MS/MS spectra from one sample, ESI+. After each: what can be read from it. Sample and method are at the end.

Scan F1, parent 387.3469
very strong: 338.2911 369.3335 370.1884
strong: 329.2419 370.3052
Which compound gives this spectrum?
Ion formula probably C23H47O4+. Eluted at 124 s.

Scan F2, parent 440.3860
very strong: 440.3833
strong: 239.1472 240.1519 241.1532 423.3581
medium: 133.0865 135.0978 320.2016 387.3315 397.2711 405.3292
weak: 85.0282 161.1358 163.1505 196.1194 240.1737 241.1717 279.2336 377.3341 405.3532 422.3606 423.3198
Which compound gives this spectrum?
Mass differences fit NH3 to 423.3581. Small ions: 133.0865 C6H13O3+. Possible markers: 133.0865 (polyethylene glycol unit). Eluted at 125 s.

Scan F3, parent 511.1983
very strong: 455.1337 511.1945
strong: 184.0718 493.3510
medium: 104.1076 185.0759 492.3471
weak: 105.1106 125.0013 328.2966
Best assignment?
Mass differences fit C4H8 to 455.1337. Small ions: 104.1076 C5H14NO+. Eluted at 125 s.

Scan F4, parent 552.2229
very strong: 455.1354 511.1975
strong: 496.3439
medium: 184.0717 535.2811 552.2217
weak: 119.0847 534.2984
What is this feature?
Formula candidates: C30H34NO9+ 0.18. Eluted at 126 s.

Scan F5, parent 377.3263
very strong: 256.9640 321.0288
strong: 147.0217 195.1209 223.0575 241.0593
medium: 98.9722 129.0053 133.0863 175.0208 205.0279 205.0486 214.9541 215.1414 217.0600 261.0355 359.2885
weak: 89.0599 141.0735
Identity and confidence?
Ion C21H45O5+, likely [M+H]+ of C21H44O5; structure open. Eluted at 129 s.

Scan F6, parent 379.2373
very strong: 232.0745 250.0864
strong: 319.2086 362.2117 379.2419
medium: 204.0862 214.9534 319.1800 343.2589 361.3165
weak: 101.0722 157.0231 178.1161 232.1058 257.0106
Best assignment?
Mass differences fit NH3 to 362.2117. Formula candidates: C24H31N2O2+ 0.84. Under C24H31N2O2+: fragments: 362.2117 C24H28NO2+, 319.1800 C21H23N2O+, 250.0864 C16H12NO2+. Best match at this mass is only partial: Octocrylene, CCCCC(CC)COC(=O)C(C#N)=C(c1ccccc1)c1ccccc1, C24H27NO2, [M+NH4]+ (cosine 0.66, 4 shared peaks). Eluted at 130 s.

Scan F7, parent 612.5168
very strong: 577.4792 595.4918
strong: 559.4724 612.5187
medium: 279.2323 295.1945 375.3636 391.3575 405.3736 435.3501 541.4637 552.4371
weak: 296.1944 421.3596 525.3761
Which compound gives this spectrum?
Ion C36H70NO6+, likely [M+NH4]+ of C36H66O6; structure open. (p = 0.86). Eluted at 133 s.
Peaks:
  m/z 279.2323 C18H31O2+
  m/z 375.3636 C26H47O+
  m/z 391.3575 C26H47O2+
  m/z 405.3736 C27H49O2+
  m/z 541.4637 C36H61O3+
  m/z 559.4724 C36H63O4+
  m/z 577.4792 C36H65O5+
  m/z 595.4918 C36H67O6+
  m/z 612.5187 C36H70NO6+ precursor

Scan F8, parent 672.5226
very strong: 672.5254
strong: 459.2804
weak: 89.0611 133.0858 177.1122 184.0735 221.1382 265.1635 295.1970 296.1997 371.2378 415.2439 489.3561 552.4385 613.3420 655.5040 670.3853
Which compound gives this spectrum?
Ion C34H74NO11+, likely [M+NH4]+ of C34H70O11; structure open. (p = 0.85). Eluted at 134 s.
Structure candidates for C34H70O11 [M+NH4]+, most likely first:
  CCCCCCCCCCCCCCOCCOCCOCCOCCOCCOCCOCCOCCOCCOCCO (0.35)
  CCCCCCCCCCCCC(C)OCCOCCOCCOCCOCCOCCOCCOCCOCCOCCO (in silico) (0.05)
  other (0.60)
Peaks:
  m/z 133.0858 C6H13O3+
  m/z 177.1122 C8H17O4+
  m/z 221.1382 C10H21O5+
  m/z 459.2804 C20H43O11+
  m/z 672.5254 C34H74NO11+ precursor

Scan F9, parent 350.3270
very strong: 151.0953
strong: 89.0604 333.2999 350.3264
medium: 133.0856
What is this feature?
[M+NH4]+ of C19H40O4; a weak lead is 2-[2-(2-tridecoxyethoxy)ethoxy]ethanol, CCCCCCCCCCCCCOCCOCCOCCO or something close to it. (p = 0.51). Eluted at 135 s.
Structure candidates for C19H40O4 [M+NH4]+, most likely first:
  2-[2-(2-tridecoxyethoxy)ethoxy]ethanol, CCCCCCCCCCCCCOCCOCCOCCO (0.51)
  other (0.49)
Peaks:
  m/z 151.0953 C6H15O4+
  m/z 333.2999 C19H41O4+
  m/z 350.3264 C19H44NO4+ precursor

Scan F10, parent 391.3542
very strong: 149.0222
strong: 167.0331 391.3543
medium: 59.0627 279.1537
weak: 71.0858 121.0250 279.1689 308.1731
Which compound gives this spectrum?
Ion formula probably C21H47N2O4+. Another ion of the same compound would help confirm this. Eluted at 137 s.

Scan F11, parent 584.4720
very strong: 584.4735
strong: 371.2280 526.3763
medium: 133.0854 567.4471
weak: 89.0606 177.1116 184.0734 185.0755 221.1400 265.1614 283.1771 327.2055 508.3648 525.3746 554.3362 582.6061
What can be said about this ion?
[M+NH4]+ of C30H62O9; a weak lead is CCCCCCCCCCCCCCOCCOCCOCCOCCOCCOCCOCCOCCO or something close to it. (p = 0.51). Eluted at 141 s.
Structure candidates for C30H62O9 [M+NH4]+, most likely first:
  CCCCCCCCCCCCCCOCCOCCOCCOCCOCCOCCOCCOCCO (0.39)
  CCCCCCCCCCCCC(C)OCCOCCOCCOCCOCCOCCOCCOCCO (in silico) (0.05)
  other (0.56)
Peaks:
  m/z 89.0606 C4H9O2+
  m/z 133.0854 C6H13O3+
  m/z 177.1116 C8H17O4+
  m/z 371.2280 C16H35O9+
  m/z 567.4471 C30H63O9+
  m/z 584.4735 C30H66NO9+ precursor

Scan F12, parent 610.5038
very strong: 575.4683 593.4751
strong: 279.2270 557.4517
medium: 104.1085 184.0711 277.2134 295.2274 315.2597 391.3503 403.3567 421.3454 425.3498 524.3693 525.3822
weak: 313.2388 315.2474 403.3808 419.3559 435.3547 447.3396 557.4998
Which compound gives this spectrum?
Mass differences fit NH3 to 593.4751, H2O + NH3 to 575.4683. Eluted at 141 s.

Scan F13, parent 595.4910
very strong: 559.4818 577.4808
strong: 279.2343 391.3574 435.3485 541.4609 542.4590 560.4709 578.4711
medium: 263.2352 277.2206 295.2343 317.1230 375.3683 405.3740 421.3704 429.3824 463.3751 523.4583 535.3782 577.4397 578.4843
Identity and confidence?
Ion formula probably C36H67O6+. Another ion of the same compound would help confirm this. Eluted at 153 s.

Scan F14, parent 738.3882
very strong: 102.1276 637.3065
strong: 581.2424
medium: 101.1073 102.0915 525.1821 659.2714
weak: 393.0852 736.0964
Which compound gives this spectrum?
Small ions: 102.1276 C6H16N+, 102.0915 C5H12NO+, 101.1073 C5H13N2+. Eluted at 156 s.

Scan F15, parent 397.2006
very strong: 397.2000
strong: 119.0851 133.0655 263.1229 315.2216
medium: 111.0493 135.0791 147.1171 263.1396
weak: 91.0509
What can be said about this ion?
Small ions: 147.1171 C11H15+, 119.0851 C9H11+. Eluted at 157 s.

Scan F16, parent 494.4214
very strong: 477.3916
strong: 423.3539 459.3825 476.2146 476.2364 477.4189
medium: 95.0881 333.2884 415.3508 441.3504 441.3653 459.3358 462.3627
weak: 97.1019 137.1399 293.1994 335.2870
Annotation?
Ion formula probably C30H56NO4+. (p = 0.56). Eluted at 160 s.
Peaks:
  m/z 459.3825 C30H51O3+
  m/z 477.3916 C30H53O4+
  m/z 477.4189 C30H55NO3+•

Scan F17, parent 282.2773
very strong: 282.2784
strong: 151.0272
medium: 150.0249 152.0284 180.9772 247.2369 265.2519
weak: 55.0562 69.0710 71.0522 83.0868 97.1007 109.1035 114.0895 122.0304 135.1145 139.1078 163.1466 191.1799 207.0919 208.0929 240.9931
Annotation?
Ion formula probably C18H36NO+. This scan alone may not settle the call. Eluted at 165 s.

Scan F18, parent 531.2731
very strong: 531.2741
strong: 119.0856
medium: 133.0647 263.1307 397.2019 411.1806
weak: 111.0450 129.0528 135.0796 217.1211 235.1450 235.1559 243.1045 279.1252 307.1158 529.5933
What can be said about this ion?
Formula candidates: C29H40KN4O3+ 0.66. The first would be C29H40N4O3 as [M+K]+. Under C29H40KN4O3+: fragment formulas: 307.1158 C12H20KN4O3+, 133.0647 C9H9O+, 119.0856 C9H11+. Eluted at 170 s.

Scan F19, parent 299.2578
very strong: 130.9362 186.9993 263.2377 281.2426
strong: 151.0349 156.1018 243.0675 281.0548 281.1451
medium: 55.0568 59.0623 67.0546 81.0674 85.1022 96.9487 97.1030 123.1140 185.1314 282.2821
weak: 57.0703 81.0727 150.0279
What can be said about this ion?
Ion formula C18H35O3+; adduct and structure open. This scan alone may not settle the call. Much of the strong signal is not assigned to this ion. Eluted at 178 s.

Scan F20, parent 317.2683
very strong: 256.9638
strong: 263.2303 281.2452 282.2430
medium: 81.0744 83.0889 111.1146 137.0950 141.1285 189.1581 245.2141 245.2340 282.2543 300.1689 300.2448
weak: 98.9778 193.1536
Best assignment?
Ion formula probably C18H37O4+. Eluted at 178 s.

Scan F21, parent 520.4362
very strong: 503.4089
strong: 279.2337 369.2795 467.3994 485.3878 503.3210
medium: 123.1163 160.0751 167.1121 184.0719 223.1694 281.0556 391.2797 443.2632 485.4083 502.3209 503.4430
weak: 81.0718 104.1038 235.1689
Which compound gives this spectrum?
Mass differences fit NH3 to 503.4089. Small ions: 123.1163 C9H15+. Formula candidates: C32H58NO4+ 0.49. Eluted at 179 s.

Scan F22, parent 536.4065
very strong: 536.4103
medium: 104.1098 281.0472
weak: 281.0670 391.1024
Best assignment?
Ion formula probably C28H59NO6P+. Eluted at 179 s.

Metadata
Run details: run type: pooled QC; method: positive mode QTOF
Study: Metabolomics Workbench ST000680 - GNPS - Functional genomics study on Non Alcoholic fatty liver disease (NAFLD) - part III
